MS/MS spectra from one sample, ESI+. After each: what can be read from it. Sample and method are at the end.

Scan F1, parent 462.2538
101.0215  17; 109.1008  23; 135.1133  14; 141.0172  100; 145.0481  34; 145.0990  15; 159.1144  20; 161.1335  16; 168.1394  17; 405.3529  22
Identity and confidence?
Fragments with one fitting formula: 109.1008 C8H13+. Tentative formulas, best first: C20H42NNaO7P+ (85% of fragment height). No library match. RT 6.2 min.

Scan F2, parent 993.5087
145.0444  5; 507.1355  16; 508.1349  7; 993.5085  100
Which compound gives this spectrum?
Ion formula probably C49H78NaO19+. This ion alone may not settle the call. RT 6.4 min.

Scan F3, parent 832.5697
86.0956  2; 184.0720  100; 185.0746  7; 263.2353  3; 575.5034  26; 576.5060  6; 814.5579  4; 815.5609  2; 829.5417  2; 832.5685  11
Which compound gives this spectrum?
[M+H]+ of C44H82NO11P; a weak lead is CCCCCCC=CCCCCCCCC(=O)OCC(COP(=O)([O-])OCC[N+](C)(C)C)OC(=O)CCCCCCC1C(O)CC(O)C1C=CC(O)CCCCC or something close to it. Confidence 0.51. RT 7.7 min.
Peak assignments: 814.5579 = C44H81NO10P+ (H2O lost) | 575.5034 = C37H67O4+ | 184.0720 = C5H15NO4P+

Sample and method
Source given for the study: food metagenome
Acquired on: maXis
Run details: material: food and beverage; method: C18 RP-UHPLC, Bruker maXis Impact Q-TOF, positive mode LC-MS/MS; extract: ethanol
Project: Global Foodomics dataset 3500
Tags: food
Repository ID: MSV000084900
